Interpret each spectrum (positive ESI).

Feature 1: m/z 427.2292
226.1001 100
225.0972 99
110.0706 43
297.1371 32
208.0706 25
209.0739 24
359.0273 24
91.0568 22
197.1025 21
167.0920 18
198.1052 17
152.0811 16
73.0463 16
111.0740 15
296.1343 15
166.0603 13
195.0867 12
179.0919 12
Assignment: Likely formula C18H30N6O6 ([M+H]+, ion C18H31N6O6+). Likely class: Polypeptides. This scan alone may not settle the call. RT = 306 s.
Peak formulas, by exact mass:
- m/z 296.1343 C14H20N2O5+•
- m/z 225.0972 C9H13N4O3+
- m/z 208.0706 C9H10N3O3+
- m/z 197.1025 C8H13N4O2+
- m/z 195.0867 C8H11N4O2+
- m/z 179.0919 C8H11N4O+
- m/z 167.0920 C7H11N4O+
- m/z 166.0603 C7H8N3O2+
- m/z 152.0811 C7H10N3O+
- m/z 110.0706 C5H8N3+
Candidates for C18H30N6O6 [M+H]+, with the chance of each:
- CC(C)CC(NC(=O)C(C)NC(=O)C(Cc1cnc[nH]1)NC(=O)C(N)CO)C(=O)O (in silico): 8%
- CCC(C)C(NC(=O)C(C)NC(=O)C(Cc1cnc[nH]1)NC(=O)C(N)CO)C(=O)O (in silico): 3%
- not listed: 89%

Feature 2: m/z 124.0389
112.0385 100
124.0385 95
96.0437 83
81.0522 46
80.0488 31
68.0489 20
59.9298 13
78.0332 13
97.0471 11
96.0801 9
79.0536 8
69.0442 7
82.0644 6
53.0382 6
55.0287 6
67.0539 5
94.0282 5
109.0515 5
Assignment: Likely formula C6H5NO2 ([M+H]+, ion C6H6NO2+). RT = 306 s.
Peak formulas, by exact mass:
- m/z 124.0385 C6H6NO2+ precursor
- m/z 96.0437 C5H6NO+
- m/z 94.0282 C5H4NO+
- m/z 80.0488 C5H6N+
- m/z 78.0332 C5H4N+
- m/z 68.0489 C4H6N+
- m/z 53.0382 C4H5+

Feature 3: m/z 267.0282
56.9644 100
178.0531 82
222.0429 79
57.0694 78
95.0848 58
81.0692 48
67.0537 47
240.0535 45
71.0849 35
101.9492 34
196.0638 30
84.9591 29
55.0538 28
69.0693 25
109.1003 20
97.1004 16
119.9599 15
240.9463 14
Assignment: Likely calcium adduct ion: CaC9H11N2O5+. RT = 306 s

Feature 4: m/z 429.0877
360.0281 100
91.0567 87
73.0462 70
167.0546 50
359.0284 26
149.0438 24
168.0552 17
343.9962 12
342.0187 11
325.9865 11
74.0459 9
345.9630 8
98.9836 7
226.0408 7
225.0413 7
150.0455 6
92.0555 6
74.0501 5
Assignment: Likely siloxane background ion. This scan alone may not settle the call. RT = 307 s

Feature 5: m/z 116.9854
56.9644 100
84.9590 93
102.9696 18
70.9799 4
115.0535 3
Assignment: Likely inorganic or metal-containing ion. RT = 308 s

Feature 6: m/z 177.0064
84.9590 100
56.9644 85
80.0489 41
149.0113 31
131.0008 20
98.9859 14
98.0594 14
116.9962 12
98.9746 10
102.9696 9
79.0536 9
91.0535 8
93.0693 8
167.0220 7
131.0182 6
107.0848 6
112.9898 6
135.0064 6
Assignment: Likely calcium adduct ion: CaC4H9O5+. RT = 309 s

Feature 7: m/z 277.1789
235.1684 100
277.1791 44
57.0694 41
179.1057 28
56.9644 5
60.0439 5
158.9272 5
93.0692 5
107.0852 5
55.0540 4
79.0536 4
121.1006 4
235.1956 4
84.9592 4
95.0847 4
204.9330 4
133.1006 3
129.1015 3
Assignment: Likely formula C17H24O3 ([M+H]+, ion C17H25O3+). RT = 309 s.
Peak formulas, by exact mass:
- m/z 277.1791 C17H25O3+ precursor
- m/z 235.1684 C15H23O2+
- m/z 179.1057 C11H15O2+
- m/z 107.0852 C8H11+
- m/z 93.0692 C7H9+
- m/z 79.0536 C6H7+
- m/z 57.0694 C4H9+
- m/z 55.0540 C4H7+
Candidates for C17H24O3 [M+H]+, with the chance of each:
- (2,6-ditert-butyl-4-formylphenyl) acetate, CC(=O)Oc1c(C(C)(C)C)cc(C=O)cc1C(C)(C)C: 28%
- (2,4-ditert-butyl-6-formylphenyl) acetate, CC(=O)Oc1c(C=O)cc(C(C)(C)C)cc1C(C)(C)C: 5%
- (3,6-ditert-butyl-2-formylphenyl) acetate, CC(=O)Oc1c(C(C)(C)C)ccc(C(C)(C)C)c1C=O: 3%
- CC(=O)OC=C1C=C(C(C)(C)C)C(=O)C(C(C)(C)C)=C1: 3%
- not listed: 61%

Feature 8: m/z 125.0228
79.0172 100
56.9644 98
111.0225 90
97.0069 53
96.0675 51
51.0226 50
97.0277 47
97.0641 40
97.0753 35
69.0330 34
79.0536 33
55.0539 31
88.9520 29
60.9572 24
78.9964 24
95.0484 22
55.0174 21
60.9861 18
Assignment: The ion is C6H5O3+. Much of the strong signal is not assigned to this ion. RT = 309 s

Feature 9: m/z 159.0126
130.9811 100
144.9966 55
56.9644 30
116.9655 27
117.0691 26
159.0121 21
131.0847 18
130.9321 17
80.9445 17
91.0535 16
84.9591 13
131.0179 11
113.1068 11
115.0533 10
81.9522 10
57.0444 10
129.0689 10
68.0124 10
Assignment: Neutral losses: CO to 131.0179, C2H4 to 130.9811, C3H6 to 116.9655. No confident formula. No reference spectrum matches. RT = 310 s

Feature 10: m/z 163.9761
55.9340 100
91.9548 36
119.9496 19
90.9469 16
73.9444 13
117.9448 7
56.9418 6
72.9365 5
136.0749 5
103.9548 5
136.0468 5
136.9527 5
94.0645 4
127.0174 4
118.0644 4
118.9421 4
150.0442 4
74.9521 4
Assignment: Likely inorganic or metal-containing ion. RT = 311 s

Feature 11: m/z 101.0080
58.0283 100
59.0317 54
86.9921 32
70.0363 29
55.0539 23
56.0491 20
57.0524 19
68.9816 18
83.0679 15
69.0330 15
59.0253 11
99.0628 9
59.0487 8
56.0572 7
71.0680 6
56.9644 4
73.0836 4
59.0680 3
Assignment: Likely magnesium adduct ion: MgC2H5O3+. This scan alone may not settle the call. RT = 311 s

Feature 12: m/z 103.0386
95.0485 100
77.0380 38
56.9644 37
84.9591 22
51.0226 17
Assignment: Best ion formula, uncertain: C4H7O3+. The call may need more than this one scan. Much of the strong signal is not assigned to this ion. RT = 311 s

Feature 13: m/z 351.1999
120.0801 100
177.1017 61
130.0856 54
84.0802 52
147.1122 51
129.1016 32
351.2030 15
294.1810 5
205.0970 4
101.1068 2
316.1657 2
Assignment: [M+H]+ of C17H26N4O4; a weak lead is glycylphenylalanyllysine, NCCCCC(NC(=O)C(Cc1ccccc1)NC(=O)CN)C(=O)O or something close to it. RT = 311 s.
Peak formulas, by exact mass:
- m/z 351.2030 C17H27N4O4+ precursor
- m/z 177.1017 C10H13N2O+
- m/z 147.1122 C6H15N2O2+
- m/z 130.0856 C6H12NO2+
- m/z 129.1016 C6H13N2O+
- m/z 120.0801 C8H10N+
- m/z 84.0802 C5H10N+
Candidates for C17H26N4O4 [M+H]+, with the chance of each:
- glycylphenylalanyllysine, NCCCCC(NC(=O)C(Cc1ccccc1)NC(=O)CN)C(=O)O: 37%
- not listed: 63%

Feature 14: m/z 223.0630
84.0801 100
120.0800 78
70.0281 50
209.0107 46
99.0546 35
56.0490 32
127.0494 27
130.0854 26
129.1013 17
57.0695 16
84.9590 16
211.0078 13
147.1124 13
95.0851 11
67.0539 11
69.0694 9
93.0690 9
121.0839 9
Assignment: Small ions: 120.0800 C8H10N+, 95.0851 C7H11+, 93.0690 C7H9+, 84.0801 C5H10N+, 70.0281 C3H4NO+, 69.0694 C5H9+, 67.0539 C5H7+, 57.0695 C4H9+, 56.0490 C3H6N+. Possible markers: 120.0800 (phenylalanine immonium), 84.0801 (lysine or pipecolate immonium). No confident formula. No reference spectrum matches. RT = 311 s

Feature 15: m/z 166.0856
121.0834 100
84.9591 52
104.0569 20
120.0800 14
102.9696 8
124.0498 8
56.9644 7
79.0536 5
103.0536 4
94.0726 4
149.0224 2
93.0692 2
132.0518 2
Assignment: Best ion formula, uncertain: C9H12NO2+. Much of the strong signal is not assigned to this ion. RT = 312 s

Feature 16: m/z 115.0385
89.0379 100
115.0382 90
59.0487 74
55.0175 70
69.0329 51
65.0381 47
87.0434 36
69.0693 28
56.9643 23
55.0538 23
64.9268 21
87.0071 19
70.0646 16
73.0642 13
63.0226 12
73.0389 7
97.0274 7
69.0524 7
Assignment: Neutral losses: CO to 87.0434, C2H4 to 87.0071, CH2O2 to 69.0329, C2H4O2 to 55.0175. Small ions: 97.0274 C5H5O2+, 87.0434 C4H7O2+, 87.0071 C3H3O3+, 73.0389 C2H5N2O+, 69.0329 C4H5O+, 65.0381 C5H5+, 63.0226 C5H3+, 59.0487 C3H7O+, 55.0538 C4H7+, 55.0175 C3H3O+. No confident formula. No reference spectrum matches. RT = 312 s

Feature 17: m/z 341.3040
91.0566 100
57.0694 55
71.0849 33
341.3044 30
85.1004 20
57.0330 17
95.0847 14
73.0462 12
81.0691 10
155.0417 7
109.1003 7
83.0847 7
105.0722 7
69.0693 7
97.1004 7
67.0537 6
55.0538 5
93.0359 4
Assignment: The ion is C21H41O3+. Likely class: Glycerolipids. RT = 312 s.
Peak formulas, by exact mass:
- m/z 341.3044 C21H41O3+ precursor
- m/z 109.1003 C8H13+
- m/z 97.1004 C7H13+
- m/z 95.0847 C7H11+
- m/z 85.1004 C6H13+
- m/z 83.0847 C6H11+
- m/z 81.0691 C6H9+
- m/z 71.0849 C5H11+
- m/z 69.0693 C5H9+
- m/z 67.0537 C5H7+
- m/z 57.0694 C4H9+
- m/z 57.0330 C3H5O+
- m/z 55.0538 C4H7+

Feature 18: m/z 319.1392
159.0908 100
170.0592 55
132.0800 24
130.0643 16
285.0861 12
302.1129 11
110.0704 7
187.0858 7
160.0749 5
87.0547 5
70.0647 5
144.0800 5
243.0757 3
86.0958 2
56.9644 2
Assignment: [M+H]+ of C15H18N4O4; probably Trp-Asn, NC(=O)CC(NC(=O)C(N)Cc1c[nH]c2ccccc12)C(=O)O or a near isomer. Likely class: Carboxylic acids and derivatives. RT = 313 s.
Peak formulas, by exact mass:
- m/z 187.0858 C11H11N2O+
- m/z 170.0592 C11H8NO+
- m/z 160.0749 C10H10NO+
- m/z 159.0908 C10H11N2+
- m/z 144.0800 C10H10N+
- m/z 132.0800 C9H10N+
- m/z 130.0643 C9H8N+
- m/z 110.0704 C5H8N3+
- m/z 87.0547 C3H7N2O+
- m/z 70.0647 C4H8N+
Candidates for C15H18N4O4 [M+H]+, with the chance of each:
- Trp-Asn, NC(=O)CC(NC(=O)C(N)Cc1c[nH]c2ccccc12)C(=O)O: 78%
- not listed: 22%

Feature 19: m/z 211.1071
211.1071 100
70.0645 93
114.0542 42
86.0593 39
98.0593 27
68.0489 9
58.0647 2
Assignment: [M+H]+ of C10H14N2O3; a weak lead is Cyclic-Pro-hyp, O=C1C2CC(O)CN2C(=O)C2CCCN12 or something close to it. Likely class: Carboxylic acids and derivatives. RT = 313 s.
Peak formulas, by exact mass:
- m/z 211.1071 C10H15N2O3+ precursor
- m/z 114.0542 C5H8NO2+
- m/z 98.0593 C5H8NO+
- m/z 86.0593 C4H8NO+
- m/z 70.0645 C4H8N+
- m/z 68.0489 C4H6N+
Candidates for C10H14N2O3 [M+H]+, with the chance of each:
- Cyclic-Pro-hyp, O=C1C2CC(O)CN2C(=O)C2CCCN12: 60%
- not listed: 40%

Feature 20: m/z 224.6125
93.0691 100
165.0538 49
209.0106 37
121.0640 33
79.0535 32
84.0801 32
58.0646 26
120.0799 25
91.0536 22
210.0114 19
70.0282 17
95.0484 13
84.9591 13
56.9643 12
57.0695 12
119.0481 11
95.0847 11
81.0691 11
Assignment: No confident formula. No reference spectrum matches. RT = 313 s

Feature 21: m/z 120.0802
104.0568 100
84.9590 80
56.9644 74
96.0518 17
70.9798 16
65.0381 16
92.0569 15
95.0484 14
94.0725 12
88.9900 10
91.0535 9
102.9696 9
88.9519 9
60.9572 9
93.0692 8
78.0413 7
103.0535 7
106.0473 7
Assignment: Best ion formula, uncertain: C8H10N+. This scan alone may not settle the call. Much of the strong signal is not assigned to this ion. RT = 314 s

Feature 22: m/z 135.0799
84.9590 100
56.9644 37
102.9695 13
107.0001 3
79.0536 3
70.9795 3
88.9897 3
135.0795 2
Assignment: The ion is C9H11O+. This scan alone may not settle the call. Much of the strong signal is not assigned to this ion. RT = 314 s

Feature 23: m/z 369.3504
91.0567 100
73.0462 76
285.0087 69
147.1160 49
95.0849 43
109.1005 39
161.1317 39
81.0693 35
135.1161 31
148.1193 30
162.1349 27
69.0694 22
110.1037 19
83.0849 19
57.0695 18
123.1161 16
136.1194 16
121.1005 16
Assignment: The ion is C27H45+. Likely class: Steroids and steroid derivatives. This scan alone may not settle the call. RT = 315 s.
Peak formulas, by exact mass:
- m/z 161.1317 C12H17+
- m/z 147.1160 C11H15+
- m/z 135.1161 C10H15+
- m/z 123.1161 C9H15+
- m/z 121.1005 C9H13+
- m/z 109.1005 C8H13+
- m/z 95.0849 C7H11+
- m/z 83.0849 C6H11+
- m/z 81.0693 C6H9+
- m/z 69.0694 C5H9+
- m/z 57.0695 C4H9+
Candidates, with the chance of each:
- Cholestan-3-One, CC(C)CCCC(C)C1CCC2C3CCC4CC(=O)CCC4(C)C3CCC12C as [M+H-H2O]+: 16%
- 5-beta-cholestan-3-beta,6-beta-diol, CC(C)CCCC(C)C1CCC2C3CC(O)C4CC(O)CCC4(C)C3CCC12C as [M+H-2H2O]+: 6%
- 5beta-cholestane-3alpha,7alpha-diol, CC(C)CCCC(C)C1CCC2C3C(O)CC4CC(O)CCC4(C)C3CCC12C as [M+H-2H2O]+: 6%
- 5alpha-Hydroxycholesterol, CC(C)CCCC(C)C1CCC2C3CCC4(O)CC(O)CCC4(C)C3CCC12C as [M+H-2H2O]+: 5%
- CC(C)CCCC(C)C1CCC2C3CCC4CC(O)CC(O)C4(C)C3CCC12C as [M+H-2H2O]+: 5%
- not listed: 62%

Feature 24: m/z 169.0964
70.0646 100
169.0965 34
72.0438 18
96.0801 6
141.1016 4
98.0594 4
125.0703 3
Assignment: [M+H]+ of C8H12N2O2, probably Cyclo(-Ala-Pro), CC1N=C(O)C2CCCN2C1=O. Likely class: Carboxylic acids and derivatives. RT = 315 s.
Peak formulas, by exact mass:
- m/z 169.0965 C8H13N2O2+ precursor
- m/z 141.1016 C7H13N2O+
- m/z 96.0801 C6H10N+
- m/z 72.0438 C3H6NO+
- m/z 70.0646 C4H8N+ pyrrolinium (proline/pyrrolidine immonium)
Candidates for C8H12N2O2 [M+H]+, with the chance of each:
- Cyclo(-Ala-Pro), CC1N=C(O)C2CCCN2C1=O: 70%
- not listed: 30%

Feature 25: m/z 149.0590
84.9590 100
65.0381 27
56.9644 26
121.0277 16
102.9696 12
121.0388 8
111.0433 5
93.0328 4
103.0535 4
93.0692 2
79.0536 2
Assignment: Best ion formula, uncertain: C9H9O2+. Much of the strong signal is not assigned to this ion. RT = 315 s

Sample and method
Source: Homo sapiens
Instrument: Orbitrap Fusion Lumos
Extract: cold ethanol protein precipitation
Material: plasma (NIST RM 8231 suite)
Group: suite 3 material C
Method: C18 HSS T3, positive mode
Project: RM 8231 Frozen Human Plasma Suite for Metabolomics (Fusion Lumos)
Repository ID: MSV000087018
